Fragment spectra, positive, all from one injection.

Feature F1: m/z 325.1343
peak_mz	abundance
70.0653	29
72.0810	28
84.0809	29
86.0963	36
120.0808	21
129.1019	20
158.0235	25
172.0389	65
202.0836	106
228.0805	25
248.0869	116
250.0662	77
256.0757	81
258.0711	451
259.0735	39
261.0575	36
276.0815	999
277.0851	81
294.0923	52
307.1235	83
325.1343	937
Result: [M+H]+ of C19H17FN2O2; best candidate, uncertain: CNCCCC1(c2ccc(F)cc2)OC(=O)c2cc(C#N)ccc21. Confidence 0.54. Retention time: 221 s.
Peaks:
  172.0389 C10H6NO2+ (C9H12FN lost)
  248.0869 C17H11FN+ (C2H7NO2 lost)
  250.0662 C16H9FNO+ (C3H9NO lost)
  256.0757 C15H11FNO2+ (C4H7N lost)
  258.0711 C18H9FN+ (CH9NO2 lost)
  276.0815 C18H11FNO+ (CH7NO lost)
  294.0923 C18H13FNO2+ (CH5N lost)
  307.1235 C19H16FN2O+ (H2O lost)
  325.1343 C19H18FN2O2+ (precursor)
Candidates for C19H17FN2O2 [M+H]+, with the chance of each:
  CNCCCC1(c2ccc(F)cc2)OC(=O)c2cc(C#N)ccc21 0.54
  something else 0.46

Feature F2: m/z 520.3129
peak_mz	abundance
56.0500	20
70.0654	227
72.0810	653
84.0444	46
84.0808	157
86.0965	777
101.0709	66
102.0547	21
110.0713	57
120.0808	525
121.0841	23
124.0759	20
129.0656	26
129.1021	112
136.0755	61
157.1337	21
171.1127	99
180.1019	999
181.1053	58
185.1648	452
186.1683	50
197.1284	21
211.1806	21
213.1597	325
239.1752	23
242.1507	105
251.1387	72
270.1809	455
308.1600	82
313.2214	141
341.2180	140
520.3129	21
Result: Ion C26H42N5O6+, likely [M+H]+ of C26H41N5O6; structure open. Confidence 0.86. Retention time: 209 s.
Peaks:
  70.0654 C4H8N+
  72.0810 C4H10N+
  84.0444 C4H6NO+
  84.0808 C5H10N+
  86.0965 C5H12N+
  101.0709 C4H9N2O+
  110.0713 C5H8N3+
  120.0808 C8H10N+
  129.1021 C6H13N2O+
  136.0755 C8H10NO+
  171.1127 C8H15N2O2+
  180.1019 C10H14NO2+
  185.1648 C10H21N2O+
  213.1597 C11H21N2O2+
  242.1507 C11H20N3O3+
  251.1387 C13H19N2O3+
  270.1809 C13H24N3O3+
  308.1600 C15H22N3O4+
  341.2180 C16H29N4O4+ (C10H13NO2 lost)
  520.3129 C26H42N5O6+ (precursor)

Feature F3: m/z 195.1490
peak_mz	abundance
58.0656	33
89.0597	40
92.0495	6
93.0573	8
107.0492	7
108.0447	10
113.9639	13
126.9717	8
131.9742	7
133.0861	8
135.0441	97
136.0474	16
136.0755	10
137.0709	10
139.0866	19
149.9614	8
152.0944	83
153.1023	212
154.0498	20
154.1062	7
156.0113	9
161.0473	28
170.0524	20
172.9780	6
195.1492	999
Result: Ion formula probably C11H19N2O+. Confidence 0.78. Retention time: 214 s.
Peaks:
  58.0656 C3H8N+ (C8H11NO lost)
  108.0447 C6H6NO+ (C5H13N lost)
  136.0755 C8H10NO+ (C3H9N lost)
  137.0709 C7H9N2O+ (C4H10 lost)
  139.0866 C7H11N2O+ (C4H8 lost)
  152.0944 C8H12N2O+•
  153.1023 C8H13N2O+ (C3H6 lost)
  195.1492 C11H19N2O+ (precursor)

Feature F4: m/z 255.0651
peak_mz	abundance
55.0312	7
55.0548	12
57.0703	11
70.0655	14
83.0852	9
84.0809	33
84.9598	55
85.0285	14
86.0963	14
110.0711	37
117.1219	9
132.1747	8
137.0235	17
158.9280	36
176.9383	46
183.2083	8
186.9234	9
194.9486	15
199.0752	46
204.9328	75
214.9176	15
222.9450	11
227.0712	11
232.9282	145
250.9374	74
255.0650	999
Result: Fragments with one fitting formula: 110.0711 C5H8N3+, 86.0963 C5H12N+, 85.0285 C4H5O2+, 84.0809 C5H10N+, 70.0655 C4H8N+, 57.0703 C4H9+, 55.0548 C4H7+. Commonly read as 110.0711 (histidine immonium), 84.0809 (lysine or pipecolate immonium), though other structures fit. No confident formula. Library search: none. Retention time: 220 s.

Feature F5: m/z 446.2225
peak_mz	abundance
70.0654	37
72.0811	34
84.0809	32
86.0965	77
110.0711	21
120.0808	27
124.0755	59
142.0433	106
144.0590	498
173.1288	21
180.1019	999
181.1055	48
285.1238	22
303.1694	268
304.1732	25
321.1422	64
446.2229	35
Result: Fragments with one fitting formula: 124.0755 C7H10NO+, 86.0965 C5H12N+. No confident formula. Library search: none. Retention time: 217 s.

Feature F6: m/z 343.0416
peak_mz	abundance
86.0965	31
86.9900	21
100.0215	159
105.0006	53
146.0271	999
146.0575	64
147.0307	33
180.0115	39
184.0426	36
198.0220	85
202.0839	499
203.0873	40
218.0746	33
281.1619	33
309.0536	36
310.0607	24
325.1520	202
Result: Formula candidates: C13H15N2O5S2+ 0.61. If right, neutral C13H14N2O5S2, [M+H]+. If C13H15N2O5S2+: main product ions: 198.0220 C8H8NO3S+, 146.0271 C5H8NO2S+, 105.0006 C3H5O2S+, 100.0215 C4H6NS+. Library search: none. Retention time: 208 s.

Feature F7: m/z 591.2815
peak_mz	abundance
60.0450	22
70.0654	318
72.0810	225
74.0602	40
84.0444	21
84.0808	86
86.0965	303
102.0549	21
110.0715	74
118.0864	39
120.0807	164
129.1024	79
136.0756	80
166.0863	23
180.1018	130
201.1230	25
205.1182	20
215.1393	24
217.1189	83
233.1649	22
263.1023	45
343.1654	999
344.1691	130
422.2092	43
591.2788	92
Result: Fragments with one fitting formula: 136.0756 C8H10NO+, 129.1024 C6H13N2O+, 120.0807 C8H10N+, 110.0715 C5H8N3+, 86.0965 C5H12N+, 84.0808 C5H10N+, 72.0810 C4H10N+, 70.0654 C4H8N+. Commonly read as 120.0807 (phenylalanine immonium), 86.0965 (leucine or isoleucine immonium), 70.0654 (proline immonium), though other structures fit. No confident formula. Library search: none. Retention time: 212 s.

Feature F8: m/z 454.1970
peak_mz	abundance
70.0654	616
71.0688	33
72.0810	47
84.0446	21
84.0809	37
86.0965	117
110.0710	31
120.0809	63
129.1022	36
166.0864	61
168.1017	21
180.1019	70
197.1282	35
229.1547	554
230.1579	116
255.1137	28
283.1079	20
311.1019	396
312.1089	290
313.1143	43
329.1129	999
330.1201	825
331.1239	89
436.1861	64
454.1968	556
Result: Fragments with one fitting formula: 120.0809 C8H10N+, 86.0965 C5H12N+, 70.0654 C4H8N+. Commonly read as 70.0654 (proline immonium), though other structures fit. No confident formula. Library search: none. Retention time: 206 s.

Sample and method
Organism: Homo sapiens
Acquired on: Q Exactive
Preparation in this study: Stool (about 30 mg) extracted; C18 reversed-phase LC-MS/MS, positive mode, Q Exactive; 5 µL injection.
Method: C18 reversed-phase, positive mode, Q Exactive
Material: feces
Clinical group: inflammatory bowel disease
Data set: SEED - Hyperbaric
